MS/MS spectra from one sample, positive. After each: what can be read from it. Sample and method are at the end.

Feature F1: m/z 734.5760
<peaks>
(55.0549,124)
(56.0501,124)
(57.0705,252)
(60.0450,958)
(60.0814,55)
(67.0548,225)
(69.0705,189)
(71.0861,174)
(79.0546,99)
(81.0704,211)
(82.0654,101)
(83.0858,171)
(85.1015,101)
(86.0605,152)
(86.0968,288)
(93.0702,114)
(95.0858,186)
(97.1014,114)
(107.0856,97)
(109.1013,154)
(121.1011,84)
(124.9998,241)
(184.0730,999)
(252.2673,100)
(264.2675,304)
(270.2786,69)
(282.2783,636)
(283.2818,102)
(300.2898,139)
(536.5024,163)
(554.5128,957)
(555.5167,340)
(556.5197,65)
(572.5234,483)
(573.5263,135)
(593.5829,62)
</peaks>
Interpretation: Mass differences fit C6H10O5 to 572.5234, C6H12O6 to 554.5128. Small ions: 121.1011 C9H13+, 109.1013 C8H13+, 107.0856 C8H11+, 97.1014 C7H13+, 95.0858 C7H11+, 93.0702 C7H9+, 86.0968 C5H12N+, 86.0605 C4H8NO+, 85.1015 C6H13+, 83.0858 C6H11+, 82.0654 C5H8N+, 81.0704 C6H9+, 79.0546 C6H7+, 71.0861 C5H11+, 69.0705 C5H9+, 67.0548 C5H7+, 60.0814 C3H10N+, 60.0450 C2H6NO+, 57.0705 C4H9+, 56.0501 C3H6N+, 55.0549 C4H7+. Formula: undetermined. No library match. Eluted at 3.6 min.

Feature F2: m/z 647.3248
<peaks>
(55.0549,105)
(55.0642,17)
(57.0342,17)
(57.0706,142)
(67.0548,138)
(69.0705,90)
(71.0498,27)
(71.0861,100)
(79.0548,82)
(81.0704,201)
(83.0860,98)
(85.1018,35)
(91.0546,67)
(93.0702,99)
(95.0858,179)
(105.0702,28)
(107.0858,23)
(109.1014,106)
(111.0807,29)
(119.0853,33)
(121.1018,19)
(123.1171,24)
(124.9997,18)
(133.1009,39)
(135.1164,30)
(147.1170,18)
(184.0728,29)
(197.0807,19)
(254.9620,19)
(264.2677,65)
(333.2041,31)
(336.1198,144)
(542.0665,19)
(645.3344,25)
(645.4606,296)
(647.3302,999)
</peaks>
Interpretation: Small ions: 147.1170 C11H15+, 135.1164 C10H15+, 133.1009 C10H13+, 123.1171 C9H15+, 121.1018 C9H13+, 119.0853 C9H11+, 111.0807 C7H11O+, 109.1014 C8H13+, 107.0858 C8H11+, 105.0702 C8H9+, 95.0858 C7H11+, 93.0702 C7H9+, 91.0546 C7H7+, 85.1018 C6H13+, 83.0860 C6H11+, 81.0704 C6H9+, 79.0548 C6H7+, 71.0861 C5H11+, 71.0498 C4H7O+, 69.0705 C5H9+, 67.0548 C5H7+, 57.0706 C4H9+, 57.0342 C3H5O+, 55.0549 C4H7+. Formula: undetermined. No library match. Eluted at 3.6 min.

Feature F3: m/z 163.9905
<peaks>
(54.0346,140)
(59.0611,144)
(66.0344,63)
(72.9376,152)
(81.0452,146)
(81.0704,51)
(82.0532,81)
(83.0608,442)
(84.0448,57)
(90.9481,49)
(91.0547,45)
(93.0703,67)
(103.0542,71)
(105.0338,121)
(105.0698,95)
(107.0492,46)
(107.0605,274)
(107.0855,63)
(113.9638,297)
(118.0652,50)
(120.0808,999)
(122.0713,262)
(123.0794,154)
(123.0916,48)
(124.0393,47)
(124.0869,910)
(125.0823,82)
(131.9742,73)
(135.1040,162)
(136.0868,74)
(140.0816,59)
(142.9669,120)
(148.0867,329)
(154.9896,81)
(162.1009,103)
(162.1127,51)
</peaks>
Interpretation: Formula: undetermined. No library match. Eluted at 3.6 min.

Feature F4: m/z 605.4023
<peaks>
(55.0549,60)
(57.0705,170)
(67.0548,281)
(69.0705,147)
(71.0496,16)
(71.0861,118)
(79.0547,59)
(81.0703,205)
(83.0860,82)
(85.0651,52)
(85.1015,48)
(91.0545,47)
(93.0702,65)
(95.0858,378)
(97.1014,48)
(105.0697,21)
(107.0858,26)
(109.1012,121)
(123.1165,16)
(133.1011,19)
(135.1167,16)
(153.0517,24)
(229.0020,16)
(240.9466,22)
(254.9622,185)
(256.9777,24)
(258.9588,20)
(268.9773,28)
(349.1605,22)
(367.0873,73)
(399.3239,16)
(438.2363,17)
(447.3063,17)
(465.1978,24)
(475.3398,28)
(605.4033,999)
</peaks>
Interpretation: Small ions: 133.1011 C10H13+, 109.1012 C8H13+, 107.0858 C8H11+, 105.0697 C8H9+, 97.1014 C7H13+, 95.0858 C7H11+, 93.0702 C7H9+, 91.0545 C7H7+, 85.1015 C6H13+, 85.0651 C5H9O+, 83.0860 C6H11+, 81.0703 C6H9+, 79.0547 C6H7+, 71.0861 C5H11+, 69.0705 C5H9+, 67.0548 C5H7+, 57.0705 C4H9+, 55.0549 C4H7+. Candidate ion formulas, none certain: C35H57O8+ 0.25; C39H57O3S+ 0.20; C33H58NaO8+ 0.16. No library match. Eluted at 3.6 min.

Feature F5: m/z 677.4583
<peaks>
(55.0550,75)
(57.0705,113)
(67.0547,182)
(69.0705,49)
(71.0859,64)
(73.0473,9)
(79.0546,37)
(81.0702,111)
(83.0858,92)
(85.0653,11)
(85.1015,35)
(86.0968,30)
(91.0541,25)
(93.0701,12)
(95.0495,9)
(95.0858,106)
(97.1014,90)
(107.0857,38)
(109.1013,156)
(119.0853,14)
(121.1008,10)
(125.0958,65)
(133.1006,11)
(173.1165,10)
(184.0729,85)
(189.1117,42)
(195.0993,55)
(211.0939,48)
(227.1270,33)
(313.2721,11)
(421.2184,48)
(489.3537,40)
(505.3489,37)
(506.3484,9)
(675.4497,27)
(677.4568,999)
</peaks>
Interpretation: Small ions: 133.1006 C10H13+, 121.1008 C9H13+, 119.0853 C9H11+, 109.1013 C8H13+, 107.0857 C8H11+, 97.1014 C7H13+, 95.0858 C7H11+, 95.0495 C6H7O+, 93.0701 C7H9+, 91.0541 C7H7+, 86.0968 C5H12N+, 85.1015 C6H13+, 85.0653 C5H9O+, 83.0858 C6H11+, 81.0702 C6H9+, 79.0546 C6H7+, 71.0859 C5H11+, 69.0705 C5H9+, 67.0547 C5H7+, 57.0705 C4H9+, 55.0550 C4H7+. Candidate ion formulas, none certain: C34H65N2O11+ 0.24. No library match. Eluted at 3.6 min.

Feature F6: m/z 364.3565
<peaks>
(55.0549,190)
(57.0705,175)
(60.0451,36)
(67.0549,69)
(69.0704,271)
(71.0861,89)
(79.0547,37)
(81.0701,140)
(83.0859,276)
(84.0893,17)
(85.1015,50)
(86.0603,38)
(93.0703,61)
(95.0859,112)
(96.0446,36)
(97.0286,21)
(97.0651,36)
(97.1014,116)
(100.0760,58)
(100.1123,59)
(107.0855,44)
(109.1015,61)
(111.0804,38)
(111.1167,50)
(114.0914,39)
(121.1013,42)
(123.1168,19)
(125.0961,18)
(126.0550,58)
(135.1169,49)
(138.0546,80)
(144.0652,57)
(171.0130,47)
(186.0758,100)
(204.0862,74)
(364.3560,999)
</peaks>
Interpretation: Likely formula C24H45NO ([M+H]+, ion C24H46NO+). Eluted at 3.6 min.
Peak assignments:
m/z 55.0549 C4H7+
m/z 57.0705 C4H9+
m/z 60.0451 C2H6NO+
m/z 67.0549 C5H7+
m/z 69.0704 C5H9+
m/z 71.0861 C5H11+
m/z 79.0547 C6H7+
m/z 81.0701 C6H9+
m/z 83.0859 C6H11+
m/z 85.1015 C6H13+
m/z 86.0603 C4H8NO+
m/z 93.0703 C7H9+
m/z 95.0859 C7H11+
m/z 96.0446 C5H6NO+
m/z 97.0651 C6H9O+
m/z 97.1014 C7H13+
m/z 100.0760 C5H10NO+
m/z 100.1123 C6H14N+
m/z 107.0855 C8H11+
m/z 109.1015 C8H13+
m/z 111.0804 C7H11O+
m/z 111.1167 C8H15+
m/z 114.0914 C6H12NO+
m/z 121.1013 C9H13+
m/z 123.1168 C9H15+
m/z 125.0961 C8H13O+
m/z 135.1169 C10H15+
m/z 364.3560 precursor

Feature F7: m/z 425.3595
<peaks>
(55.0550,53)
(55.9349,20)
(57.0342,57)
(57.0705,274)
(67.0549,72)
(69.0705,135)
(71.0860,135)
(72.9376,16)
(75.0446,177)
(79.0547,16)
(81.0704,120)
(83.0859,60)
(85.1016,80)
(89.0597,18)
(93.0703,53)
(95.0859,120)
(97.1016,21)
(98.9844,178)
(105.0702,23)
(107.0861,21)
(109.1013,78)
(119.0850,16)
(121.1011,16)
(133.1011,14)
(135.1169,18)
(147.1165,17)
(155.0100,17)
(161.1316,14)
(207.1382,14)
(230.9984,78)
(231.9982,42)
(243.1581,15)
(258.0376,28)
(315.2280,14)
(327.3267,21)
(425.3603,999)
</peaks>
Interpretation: Tentative composition C24H50NaO4+. Another ion of the same compound would help confirm this. Eluted at 3.6 min.
Peak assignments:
m/z 55.0550 C4H7+
m/z 57.0342 C3H5O+
m/z 57.0705 C4H9+
m/z 67.0549 C5H7+
m/z 69.0705 C5H9+
m/z 71.0860 C5H11+
m/z 75.0446 C3H7O2+
m/z 79.0547 C6H7+
m/z 81.0704 C6H9+
m/z 83.0859 C6H11+
m/z 85.1016 C6H13+
m/z 93.0703 C7H9+
m/z 95.0859 C7H11+
m/z 97.1016 C7H13+
m/z 105.0702 C8H9+
m/z 107.0861 C8H11+
m/z 109.1013 C8H13+
m/z 119.0850 C9H11+
m/z 121.1011 C9H13+
m/z 133.1011 C10H13+
m/z 135.1169 C10H15+
m/z 147.1165 C11H15+
m/z 161.1316 C12H17+
m/z 327.3267 C21H43O2+ (C3H7NaO2 lost)
m/z 425.3603 precursor

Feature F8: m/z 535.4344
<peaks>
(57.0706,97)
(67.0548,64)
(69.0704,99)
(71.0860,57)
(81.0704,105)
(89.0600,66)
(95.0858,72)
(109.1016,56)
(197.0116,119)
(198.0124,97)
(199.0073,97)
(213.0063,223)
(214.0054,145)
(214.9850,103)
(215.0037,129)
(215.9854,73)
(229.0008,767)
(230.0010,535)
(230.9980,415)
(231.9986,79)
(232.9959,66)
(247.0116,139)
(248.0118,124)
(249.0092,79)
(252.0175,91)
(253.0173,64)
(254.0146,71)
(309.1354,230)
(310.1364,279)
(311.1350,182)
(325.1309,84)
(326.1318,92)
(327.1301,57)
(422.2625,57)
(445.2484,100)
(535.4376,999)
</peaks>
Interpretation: Small ions: 109.1016 C8H13+, 95.0858 C7H11+, 89.0600 C4H9O2+, 81.0704 C6H9+, 71.0860 C5H11+, 69.0704 C5H9+, 67.0548 C5H7+, 57.0706 C4H9+. Formula: undetermined. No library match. Eluted at 3.6 min.

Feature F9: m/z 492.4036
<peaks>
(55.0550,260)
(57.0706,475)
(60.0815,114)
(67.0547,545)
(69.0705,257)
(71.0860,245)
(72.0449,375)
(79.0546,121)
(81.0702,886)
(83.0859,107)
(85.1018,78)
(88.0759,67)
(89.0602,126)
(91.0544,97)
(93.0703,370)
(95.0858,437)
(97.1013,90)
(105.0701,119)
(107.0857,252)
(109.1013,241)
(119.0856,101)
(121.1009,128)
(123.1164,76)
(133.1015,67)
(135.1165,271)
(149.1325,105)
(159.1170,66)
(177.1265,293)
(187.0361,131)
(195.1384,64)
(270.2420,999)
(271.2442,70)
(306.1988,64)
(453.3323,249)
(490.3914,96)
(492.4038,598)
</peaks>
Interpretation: Tentative composition C30H54NO4+. Eluted at 3.7 min.
Peak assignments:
m/z 55.0550 C4H7+
m/z 57.0706 C4H9+
m/z 60.0815 C3H10N+
m/z 67.0547 C5H7+
m/z 69.0705 C5H9+
m/z 71.0860 C5H11+
m/z 72.0449 C3H6NO+
m/z 79.0546 C6H7+
m/z 81.0702 C6H9+
m/z 83.0859 C6H11+
m/z 85.1018 C6H13+
m/z 88.0759 C4H10NO+
m/z 91.0544 C7H7+
m/z 93.0703 C7H9+
m/z 95.0858 C7H11+
m/z 97.1013 C7H13+
m/z 105.0701 C8H9+
m/z 107.0857 C8H11+
m/z 109.1013 C8H13+
m/z 119.0856 C9H11+
m/z 121.1009 C9H13+
m/z 123.1164 C9H15+
m/z 133.1015 C10H13+
m/z 135.1165 C10H15+
m/z 149.1325 C11H17+
m/z 159.1170 C12H15+
m/z 177.1265 C12H17O+
m/z 195.1384 C12H19O2+
m/z 270.2420 C16H32NO2+
m/z 492.4038 precursor

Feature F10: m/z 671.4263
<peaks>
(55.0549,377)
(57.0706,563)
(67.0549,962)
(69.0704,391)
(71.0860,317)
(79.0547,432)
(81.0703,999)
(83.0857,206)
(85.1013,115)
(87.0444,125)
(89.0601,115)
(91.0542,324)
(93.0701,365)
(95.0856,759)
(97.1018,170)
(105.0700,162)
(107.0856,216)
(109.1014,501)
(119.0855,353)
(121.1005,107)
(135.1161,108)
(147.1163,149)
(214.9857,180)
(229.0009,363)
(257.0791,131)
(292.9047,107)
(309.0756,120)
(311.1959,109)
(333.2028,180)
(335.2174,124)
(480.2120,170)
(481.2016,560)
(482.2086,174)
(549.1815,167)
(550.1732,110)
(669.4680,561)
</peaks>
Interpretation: Small ions: 147.1163 C11H15+, 135.1161 C10H15+, 121.1005 C9H13+, 119.0855 C9H11+, 109.1014 C8H13+, 107.0856 C8H11+, 105.0700 C8H9+, 97.1018 C7H13+, 95.0856 C7H11+, 93.0701 C7H9+, 91.0542 C7H7+, 89.0601 C4H9O2+, 87.0444 C4H7O2+, 85.1013 C6H13+, 83.0857 C6H11+, 81.0703 C6H9+, 79.0547 C6H7+, 71.0860 C5H11+, 69.0704 C5H9+, 67.0549 C5H7+, 57.0706 C4H9+, 55.0549 C4H7+. Candidate ion formulas, none certain: C38H59N2O8+ 0.09. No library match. Eluted at 3.7 min.

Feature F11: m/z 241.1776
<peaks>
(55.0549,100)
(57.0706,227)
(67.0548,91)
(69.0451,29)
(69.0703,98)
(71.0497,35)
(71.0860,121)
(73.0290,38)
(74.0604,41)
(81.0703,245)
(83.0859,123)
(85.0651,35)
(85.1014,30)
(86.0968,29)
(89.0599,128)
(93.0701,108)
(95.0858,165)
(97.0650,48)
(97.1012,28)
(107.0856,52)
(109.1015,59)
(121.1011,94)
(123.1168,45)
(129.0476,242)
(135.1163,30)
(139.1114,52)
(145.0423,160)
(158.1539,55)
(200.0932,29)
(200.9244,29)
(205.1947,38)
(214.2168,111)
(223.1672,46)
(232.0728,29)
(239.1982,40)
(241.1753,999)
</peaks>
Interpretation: Mass differences fit H2O to 223.1672. Small ions: 135.1163 C10H15+, 89.0599 C4H9O2+, 85.1014 C6H13+, 71.0860 C5H11+, 57.0706 C4H9+. Formula: undetermined. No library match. Eluted at 3.7 min.

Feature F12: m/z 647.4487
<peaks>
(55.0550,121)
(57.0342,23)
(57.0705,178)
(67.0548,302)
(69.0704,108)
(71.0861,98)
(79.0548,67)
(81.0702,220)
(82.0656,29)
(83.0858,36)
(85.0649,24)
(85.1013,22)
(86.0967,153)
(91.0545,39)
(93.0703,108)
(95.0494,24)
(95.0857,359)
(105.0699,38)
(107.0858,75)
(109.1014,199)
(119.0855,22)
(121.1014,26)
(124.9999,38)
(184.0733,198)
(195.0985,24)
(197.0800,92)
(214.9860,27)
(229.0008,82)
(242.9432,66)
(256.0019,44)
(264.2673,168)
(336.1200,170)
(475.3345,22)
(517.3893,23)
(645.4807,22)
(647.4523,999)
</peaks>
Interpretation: Small ions: 121.1014 C9H13+, 119.0855 C9H11+, 109.1014 C8H13+, 107.0858 C8H11+, 105.0699 C8H9+, 95.0857 C7H11+, 95.0494 C6H7O+, 93.0703 C7H9+, 91.0545 C7H7+, 86.0967 C5H12N+, 85.1013 C6H13+, 85.0649 C5H9O+, 83.0858 C6H11+, 82.0656 C5H8N+, 81.0702 C6H9+, 79.0548 C6H7+, 71.0861 C5H11+, 69.0704 C5H9+, 67.0548 C5H7+, 57.0705 C4H9+, 57.0342 C3H5O+. Formula: undetermined. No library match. Eluted at 3.7 min.

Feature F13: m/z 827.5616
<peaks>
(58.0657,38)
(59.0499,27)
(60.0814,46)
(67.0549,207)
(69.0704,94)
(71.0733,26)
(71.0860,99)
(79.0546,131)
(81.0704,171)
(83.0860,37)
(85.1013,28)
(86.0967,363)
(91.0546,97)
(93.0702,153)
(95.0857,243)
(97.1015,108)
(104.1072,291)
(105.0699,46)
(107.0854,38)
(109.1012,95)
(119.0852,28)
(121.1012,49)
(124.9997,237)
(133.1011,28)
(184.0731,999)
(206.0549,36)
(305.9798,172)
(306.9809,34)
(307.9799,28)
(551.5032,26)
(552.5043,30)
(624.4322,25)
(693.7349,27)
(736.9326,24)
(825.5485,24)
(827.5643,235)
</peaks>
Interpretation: Small ions: 109.1012 C8H13+, 104.1072 C5H14NO+, 97.1015 C7H13+, 95.0857 C7H11+, 93.0702 C7H9+, 91.0546 C7H7+, 86.0967 C5H12N+, 81.0704 C6H9+, 79.0546 C6H7+, 71.0860 C5H11+, 69.0704 C5H9+, 67.0549 C5H7+. Formula: undetermined. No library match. Eluted at 3.7 min.

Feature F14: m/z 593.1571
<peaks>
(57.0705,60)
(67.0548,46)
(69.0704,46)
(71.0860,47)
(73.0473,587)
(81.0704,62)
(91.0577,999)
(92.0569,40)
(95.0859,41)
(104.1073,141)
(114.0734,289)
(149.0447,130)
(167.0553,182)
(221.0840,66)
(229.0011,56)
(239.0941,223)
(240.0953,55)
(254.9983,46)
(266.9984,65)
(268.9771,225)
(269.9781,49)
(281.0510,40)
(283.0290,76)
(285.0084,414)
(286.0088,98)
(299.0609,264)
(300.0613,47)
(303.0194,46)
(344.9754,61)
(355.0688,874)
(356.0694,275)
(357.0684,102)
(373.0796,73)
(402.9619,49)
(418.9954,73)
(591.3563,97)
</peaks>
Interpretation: Reads as siloxane background ion. Eluted at 3.8 min.

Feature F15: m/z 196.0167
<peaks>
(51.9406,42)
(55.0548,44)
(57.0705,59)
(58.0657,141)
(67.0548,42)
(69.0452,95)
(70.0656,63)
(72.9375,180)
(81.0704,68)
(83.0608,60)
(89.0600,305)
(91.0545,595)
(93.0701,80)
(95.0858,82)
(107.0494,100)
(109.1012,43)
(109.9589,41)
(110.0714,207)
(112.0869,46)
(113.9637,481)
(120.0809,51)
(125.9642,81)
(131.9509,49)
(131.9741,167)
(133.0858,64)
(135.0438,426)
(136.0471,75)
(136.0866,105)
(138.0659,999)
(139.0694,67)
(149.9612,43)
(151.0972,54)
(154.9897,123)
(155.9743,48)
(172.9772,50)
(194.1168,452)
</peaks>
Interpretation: Small ions: 107.0494 C7H7O+, 91.0545 C7H7+, 69.0452 C3H5N2+. Formula: undetermined. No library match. Eluted at 3.8 min.

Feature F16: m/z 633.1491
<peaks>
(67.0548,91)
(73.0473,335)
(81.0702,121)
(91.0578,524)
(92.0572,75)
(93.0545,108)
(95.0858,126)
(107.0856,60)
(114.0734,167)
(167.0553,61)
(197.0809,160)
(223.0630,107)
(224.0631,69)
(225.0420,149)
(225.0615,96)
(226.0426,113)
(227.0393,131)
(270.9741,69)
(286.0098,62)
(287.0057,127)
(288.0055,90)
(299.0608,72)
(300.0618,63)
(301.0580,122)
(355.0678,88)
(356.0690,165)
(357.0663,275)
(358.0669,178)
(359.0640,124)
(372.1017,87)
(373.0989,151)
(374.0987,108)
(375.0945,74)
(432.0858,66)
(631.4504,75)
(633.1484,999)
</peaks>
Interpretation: Small ions: 107.0856 C8H11+, 95.0858 C7H11+, 93.0545 C3H9O3+, 81.0702 C6H9+, 67.0548 C5H7+. Formula: undetermined. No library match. Eluted at 3.8 min.

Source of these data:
MS platform: Q Exactive Plus
Run type: pooled QC
Method: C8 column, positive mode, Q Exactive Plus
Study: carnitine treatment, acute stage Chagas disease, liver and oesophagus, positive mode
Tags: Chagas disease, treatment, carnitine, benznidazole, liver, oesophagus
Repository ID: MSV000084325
